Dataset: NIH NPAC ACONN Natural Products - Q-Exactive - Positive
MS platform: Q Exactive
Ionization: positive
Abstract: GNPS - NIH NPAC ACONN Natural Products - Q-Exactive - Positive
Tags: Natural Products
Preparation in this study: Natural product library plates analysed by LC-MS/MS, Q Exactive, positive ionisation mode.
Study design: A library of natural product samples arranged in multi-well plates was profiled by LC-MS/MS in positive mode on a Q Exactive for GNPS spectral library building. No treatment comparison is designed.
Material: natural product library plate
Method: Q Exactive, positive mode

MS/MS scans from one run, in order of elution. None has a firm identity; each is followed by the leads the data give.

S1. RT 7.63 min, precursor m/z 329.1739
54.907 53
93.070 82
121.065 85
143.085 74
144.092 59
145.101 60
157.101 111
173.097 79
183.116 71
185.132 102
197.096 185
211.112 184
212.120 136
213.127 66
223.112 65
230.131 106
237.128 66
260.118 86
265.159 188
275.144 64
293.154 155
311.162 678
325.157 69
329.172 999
Mass differences fit 2 H2O to 293.154, CH2O2 + H2O to 265.159, C6H10O4 to 183.116. By mass alone: 157.101 C12H13+, 145.101 C11H13+, 143.085 C11H11+, 121.065 C8H9O+, 93.070 C7H9+.

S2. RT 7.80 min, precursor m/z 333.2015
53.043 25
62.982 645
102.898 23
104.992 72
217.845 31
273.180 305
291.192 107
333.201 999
Mass differences fit C2H2O to 291.192, C2H4O2 to 273.180.

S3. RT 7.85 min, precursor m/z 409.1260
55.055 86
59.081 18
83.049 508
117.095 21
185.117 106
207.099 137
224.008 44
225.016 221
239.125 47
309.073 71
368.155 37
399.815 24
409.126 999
[M+Na]+ of C21H22O7; probably CC=C(C)C(=O)OC(COc1c2occc2cc2ccc(=O)oc12)C(C)(C)O or a near isomer. Likely class: Coumarins and derivatives.
Peaks:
  55.055 = C4H7+
  83.049 = C5H7O+
  185.117 = C10H17O3+
  207.099 = C10H16NaO3+
  225.016 = C11H6NaO4+
  309.073 = C16H14NaO5+
  409.126 = precursor
Candidates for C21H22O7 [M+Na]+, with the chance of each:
  0.21 CC=C(C)C(=O)OC(COc1c2occc2cc2ccc(=O)oc12)C(C)(C)O
  0.20 CC=C(C)C(=O)OC(C)(C)C(O)COc1c2occc2cc2ccc(=O)oc12
  0.09 Heraclenol 2'-O-senecioate, CC(C)=CC(=O)OC(COc1c2occc2cc2ccc(=O)oc12)C(C)(C)O
  0.08 CC=C(C)C(=O)OC(COc1c2ccoc2cc2oc(=O)ccc12)C(C)(C)O
  0.42 other
